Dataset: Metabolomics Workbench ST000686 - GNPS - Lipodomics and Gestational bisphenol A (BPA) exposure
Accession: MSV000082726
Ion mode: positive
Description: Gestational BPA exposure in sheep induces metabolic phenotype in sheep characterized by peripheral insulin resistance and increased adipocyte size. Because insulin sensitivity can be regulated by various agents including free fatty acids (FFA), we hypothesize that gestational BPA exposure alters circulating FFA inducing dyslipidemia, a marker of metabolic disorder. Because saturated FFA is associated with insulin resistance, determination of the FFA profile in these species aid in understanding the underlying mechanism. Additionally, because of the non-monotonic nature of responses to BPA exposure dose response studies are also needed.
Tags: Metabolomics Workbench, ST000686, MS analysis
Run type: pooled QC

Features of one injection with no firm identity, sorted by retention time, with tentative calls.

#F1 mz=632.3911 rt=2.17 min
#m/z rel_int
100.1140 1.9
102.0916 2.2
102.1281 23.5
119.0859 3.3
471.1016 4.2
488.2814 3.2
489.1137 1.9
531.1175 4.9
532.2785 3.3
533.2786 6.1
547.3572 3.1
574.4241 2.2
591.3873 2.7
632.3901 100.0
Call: Low-mass fragments fit 119.0859 C9H11+, 102.1281 C6H16N+, 102.0916 C5H12NO+.

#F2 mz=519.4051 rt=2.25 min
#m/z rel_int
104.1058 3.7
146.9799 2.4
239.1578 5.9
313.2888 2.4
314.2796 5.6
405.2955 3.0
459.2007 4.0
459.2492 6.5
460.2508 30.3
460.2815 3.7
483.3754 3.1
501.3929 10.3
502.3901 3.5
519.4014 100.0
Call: Neutral losses: H2O to 501.3929. Low-mass fragments fit 104.1058 C5H14NO+.

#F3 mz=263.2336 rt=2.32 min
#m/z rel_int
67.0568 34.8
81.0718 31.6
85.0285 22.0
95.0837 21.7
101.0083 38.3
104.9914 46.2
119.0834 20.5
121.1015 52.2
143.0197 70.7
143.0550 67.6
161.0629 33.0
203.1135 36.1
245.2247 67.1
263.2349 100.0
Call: Not annotated.

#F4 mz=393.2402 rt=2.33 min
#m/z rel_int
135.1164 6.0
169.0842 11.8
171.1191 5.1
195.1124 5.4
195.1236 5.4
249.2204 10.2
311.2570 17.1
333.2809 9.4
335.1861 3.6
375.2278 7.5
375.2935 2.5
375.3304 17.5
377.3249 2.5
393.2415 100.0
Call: Neutral losses: H2O to 375.2278. Low-mass fragments fit 135.1164 C10H15+.

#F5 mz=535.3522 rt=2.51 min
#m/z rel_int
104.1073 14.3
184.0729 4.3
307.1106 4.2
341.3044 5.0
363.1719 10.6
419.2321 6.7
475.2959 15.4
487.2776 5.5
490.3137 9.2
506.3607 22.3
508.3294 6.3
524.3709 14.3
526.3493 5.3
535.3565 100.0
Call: Low-mass fragments fit 104.1073 C5H14NO+. Often a marker: 104.1073 (choline); isomers are possible.

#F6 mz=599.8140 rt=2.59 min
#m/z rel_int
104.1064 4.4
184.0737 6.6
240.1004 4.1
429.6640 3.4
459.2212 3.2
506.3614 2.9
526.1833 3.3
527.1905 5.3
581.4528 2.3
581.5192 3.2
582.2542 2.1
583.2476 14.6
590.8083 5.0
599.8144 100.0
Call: Low-mass fragments fit 104.1064 C5H14NO+. Often a marker: 104.1064 (choline); isomers are possible.

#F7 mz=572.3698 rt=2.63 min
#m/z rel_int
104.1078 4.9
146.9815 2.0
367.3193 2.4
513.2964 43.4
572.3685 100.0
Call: Likely formula C28H56NO7P ([M+Na]+, ion C28H56NNaO7P+). Likely class: Glycerophospholipids.
Assigned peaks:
  m/z 146.9815 C2H5NaO4P+
  m/z 513.2964 C25H47NaO7P+
  m/z 572.3685 C28H56NNaO7P+ (precursor)

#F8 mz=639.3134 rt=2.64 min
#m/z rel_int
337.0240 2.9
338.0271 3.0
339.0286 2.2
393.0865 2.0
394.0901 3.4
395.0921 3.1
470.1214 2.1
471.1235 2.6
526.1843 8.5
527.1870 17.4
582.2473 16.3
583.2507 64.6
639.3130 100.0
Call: Neutral losses: C4H8 to 583.2507.

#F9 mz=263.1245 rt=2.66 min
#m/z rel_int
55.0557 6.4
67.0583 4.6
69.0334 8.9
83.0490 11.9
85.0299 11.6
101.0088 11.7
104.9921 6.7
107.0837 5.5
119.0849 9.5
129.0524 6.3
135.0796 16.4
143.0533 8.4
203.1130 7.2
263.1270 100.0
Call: Low-mass fragments fit 119.0849 C9H11+.

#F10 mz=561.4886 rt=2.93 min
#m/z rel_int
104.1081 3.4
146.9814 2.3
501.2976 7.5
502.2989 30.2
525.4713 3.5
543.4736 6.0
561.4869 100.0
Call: Ion formula probably C36H65O4+. This scan alone may not settle the call.

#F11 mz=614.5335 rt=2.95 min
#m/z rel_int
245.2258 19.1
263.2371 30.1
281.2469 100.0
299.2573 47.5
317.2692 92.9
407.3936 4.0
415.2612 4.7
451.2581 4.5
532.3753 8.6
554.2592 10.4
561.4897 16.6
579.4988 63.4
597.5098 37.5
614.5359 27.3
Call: Likely formula C36H68O6 ([M+NH4]+, ion C36H72NO6+).
Assigned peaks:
  m/z 245.2258 C18H29+
  m/z 263.2371 C18H31O+
  m/z 281.2469 C18H33O2+
  m/z 299.2573 C18H35O3+
  m/z 317.2692 C18H37O4+
  m/z 561.4897 C36H65O4+
  m/z 579.4988 C36H67O5+
  m/z 597.5098 C36H69O6+
  m/z 614.5359 C36H72NO6+ (precursor)

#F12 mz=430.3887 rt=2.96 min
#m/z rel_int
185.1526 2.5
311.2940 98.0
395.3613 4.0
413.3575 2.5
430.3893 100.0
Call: Ion formula probably C25H52NO4+.
Assigned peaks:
  m/z 311.2940 C20H39O2+
  m/z 430.3893 C25H52NO4+ (precursor)

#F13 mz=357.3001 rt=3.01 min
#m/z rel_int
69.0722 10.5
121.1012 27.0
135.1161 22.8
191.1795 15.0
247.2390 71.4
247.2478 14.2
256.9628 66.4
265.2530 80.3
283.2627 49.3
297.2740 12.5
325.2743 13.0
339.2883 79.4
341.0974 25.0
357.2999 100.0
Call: [M+H]+ of MG 18:1, C21H40O4. This scan alone may not settle the call.
Assigned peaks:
  m/z 121.1012 C9H13+
  m/z 135.1161 C10H15+
  m/z 191.1795 C14H23+
  m/z 265.2530 C18H33O+
  m/z 283.2627 C18H35O2+
  m/z 325.2743 C20H37O3+
  m/z 339.2883 C21H39O3+
  m/z 357.2999 C21H41O4+ (precursor)

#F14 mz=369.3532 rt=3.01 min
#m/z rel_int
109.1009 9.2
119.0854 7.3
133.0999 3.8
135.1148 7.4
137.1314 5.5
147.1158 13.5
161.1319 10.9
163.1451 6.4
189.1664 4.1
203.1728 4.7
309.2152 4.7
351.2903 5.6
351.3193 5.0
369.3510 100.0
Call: The ion is C27H45+.

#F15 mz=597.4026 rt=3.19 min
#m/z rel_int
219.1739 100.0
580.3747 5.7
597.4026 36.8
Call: Formula candidates: C34H53N4O5+ (score 0.33, explains 93%).

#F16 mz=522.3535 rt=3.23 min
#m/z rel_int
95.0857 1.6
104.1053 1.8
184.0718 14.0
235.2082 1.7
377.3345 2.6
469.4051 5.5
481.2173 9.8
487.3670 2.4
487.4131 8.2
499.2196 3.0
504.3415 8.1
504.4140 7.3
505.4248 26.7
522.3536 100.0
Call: Ion formula probably C26H53NO7P+. This scan alone may not settle the call.

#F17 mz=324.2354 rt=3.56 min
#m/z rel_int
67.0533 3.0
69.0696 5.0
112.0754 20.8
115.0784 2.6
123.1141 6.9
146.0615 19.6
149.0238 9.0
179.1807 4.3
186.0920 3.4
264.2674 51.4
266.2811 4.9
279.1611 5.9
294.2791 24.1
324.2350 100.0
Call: Low-mass fragments fit 69.0696 C5H9+, 67.0533 C5H7+.

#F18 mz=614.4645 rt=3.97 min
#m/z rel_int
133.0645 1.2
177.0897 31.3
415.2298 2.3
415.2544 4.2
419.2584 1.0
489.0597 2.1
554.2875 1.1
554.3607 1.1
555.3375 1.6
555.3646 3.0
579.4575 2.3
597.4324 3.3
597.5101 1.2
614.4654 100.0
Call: Formula candidates: C34H64NO8+ (score 0.32, explains 51%).

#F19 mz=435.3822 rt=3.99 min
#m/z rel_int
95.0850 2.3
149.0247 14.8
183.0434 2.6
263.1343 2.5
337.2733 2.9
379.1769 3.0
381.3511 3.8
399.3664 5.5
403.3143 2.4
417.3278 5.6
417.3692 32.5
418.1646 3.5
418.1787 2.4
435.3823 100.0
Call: Neutral losses: H2O to 417.3692, 3 H2O to 381.3511. Low-mass fragments fit 95.0850 C7H11+.

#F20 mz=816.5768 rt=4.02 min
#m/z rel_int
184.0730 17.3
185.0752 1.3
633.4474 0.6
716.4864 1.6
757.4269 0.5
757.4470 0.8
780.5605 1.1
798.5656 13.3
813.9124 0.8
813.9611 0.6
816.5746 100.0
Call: Ion formula probably C44H83NO10P+. Another ion of the same compound would help confirm this.
Assigned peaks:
  m/z 184.0730 C5H15NO4P+
  m/z 716.4864 C38H71NO9P+
  m/z 798.5656 C44H81NO9P+
  m/z 816.5746 C44H83NO10P+ (precursor)

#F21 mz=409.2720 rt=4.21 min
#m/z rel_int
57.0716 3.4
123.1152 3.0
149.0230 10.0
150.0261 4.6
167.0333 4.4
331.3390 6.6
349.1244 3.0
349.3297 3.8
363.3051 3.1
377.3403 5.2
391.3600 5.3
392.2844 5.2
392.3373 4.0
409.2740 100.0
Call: The ion is C22H42KO4+. Another ion of the same compound would help confirm this.

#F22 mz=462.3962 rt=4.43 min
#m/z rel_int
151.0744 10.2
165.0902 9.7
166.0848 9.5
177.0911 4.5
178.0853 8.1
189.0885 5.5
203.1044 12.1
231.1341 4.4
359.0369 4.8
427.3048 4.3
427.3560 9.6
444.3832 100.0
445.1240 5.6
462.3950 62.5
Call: Neutral losses: H2O to 444.3832. Formula candidates: C29H52NO3+ (score 0.94, explains 48%). If right, neutral C29H51NO3, [M+H]+. Assuming C29H52NO3+: fragment formulas: 444.3832 C29H50NO2+, 427.3560 C29H47O2+, 178.0853 C10H12NO2+, 177.0911 C11H13O2+, 165.0902 C10H13O2+, 151.0744 C9H11O2+.

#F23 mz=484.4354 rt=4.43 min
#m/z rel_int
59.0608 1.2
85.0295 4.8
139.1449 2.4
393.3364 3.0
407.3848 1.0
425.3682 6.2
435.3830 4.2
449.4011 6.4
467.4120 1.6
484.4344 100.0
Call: Ion formula probably C29H58NO4+.

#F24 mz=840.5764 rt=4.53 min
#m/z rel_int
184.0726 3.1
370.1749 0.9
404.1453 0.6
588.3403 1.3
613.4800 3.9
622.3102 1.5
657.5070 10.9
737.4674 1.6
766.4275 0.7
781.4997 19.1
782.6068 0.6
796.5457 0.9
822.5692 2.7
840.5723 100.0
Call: Ion formula probably C46H83NO10P+. Another ion of the same compound would help confirm this.
Assigned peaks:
  m/z 184.0726 C5H15NO4P+
  m/z 781.4997 C43H74O10P+
  m/z 796.5457 C44H79NO9P+
  m/z 840.5723 C46H83NO10P+ (precursor)

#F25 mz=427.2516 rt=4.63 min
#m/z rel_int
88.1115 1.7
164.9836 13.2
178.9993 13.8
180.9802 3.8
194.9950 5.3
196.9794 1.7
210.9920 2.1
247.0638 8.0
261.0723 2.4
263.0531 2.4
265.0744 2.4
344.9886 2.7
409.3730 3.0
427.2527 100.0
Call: Low-mass fragments fit 88.1115 C5H14N+.

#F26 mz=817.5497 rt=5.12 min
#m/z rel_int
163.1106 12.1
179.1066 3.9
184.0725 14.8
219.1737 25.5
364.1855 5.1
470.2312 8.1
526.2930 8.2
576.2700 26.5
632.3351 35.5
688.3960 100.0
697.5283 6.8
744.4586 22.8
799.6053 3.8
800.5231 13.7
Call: Ion formula probably C48H73N4O7+. This scan alone may not settle the call.
Assigned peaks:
  m/z 163.1106 C11H15O+
  m/z 184.0725 C9H12O4+•
  m/z 219.1737 C15H23O+
  m/z 364.1855 C18H26N3O5+
  m/z 470.2312 C30H32NO4+
  m/z 576.2700 C32H38N3O7+
  m/z 632.3351 C36H46N3O7+
  m/z 688.3960 C40H54N3O7+
  m/z 744.4586 C44H62N3O7+
  m/z 800.5231 C48H70N3O7+

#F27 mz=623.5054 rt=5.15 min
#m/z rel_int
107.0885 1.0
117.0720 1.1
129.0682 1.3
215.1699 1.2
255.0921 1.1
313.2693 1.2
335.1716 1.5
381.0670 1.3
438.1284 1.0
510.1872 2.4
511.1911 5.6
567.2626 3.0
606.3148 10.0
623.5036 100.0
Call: Ion formula probably C41H67O4+.

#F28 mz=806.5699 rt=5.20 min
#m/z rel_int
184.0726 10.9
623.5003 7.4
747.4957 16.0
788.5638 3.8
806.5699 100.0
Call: Ion formula probably C44H82NNaO8P+.
Assigned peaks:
  m/z 747.4957 C41H73NaO8P+
  m/z 806.5699 C44H82NNaO8P+ (precursor)

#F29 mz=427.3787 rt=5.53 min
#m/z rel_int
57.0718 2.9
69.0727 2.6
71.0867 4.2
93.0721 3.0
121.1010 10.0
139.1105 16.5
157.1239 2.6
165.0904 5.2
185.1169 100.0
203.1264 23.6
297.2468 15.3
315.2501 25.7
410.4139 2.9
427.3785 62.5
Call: Likely formula C26H50O4 ([M+H]+, ion C26H51O4+). This scan alone may not settle the call.
Assigned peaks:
  m/z 121.1010 C9H13+
  m/z 139.1105 C9H15O+
  m/z 165.0904 C10H13O2+
  m/z 185.1169 C10H17O3+
  m/z 203.1264 C10H19O4+
  m/z 427.3785 C26H51O4+ (precursor)
Possible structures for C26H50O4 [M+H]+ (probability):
  20% bis (2ethylhexyl) sebacate, CCCCC(CC)COC(=O)CCCCCCCCC(=O)OCC(CC)CCCC
  8% Dioctyl sebacate, CCCCCCCCOC(=O)CCCCCCCCC(=O)OCCCCCCCC
  72% not listed
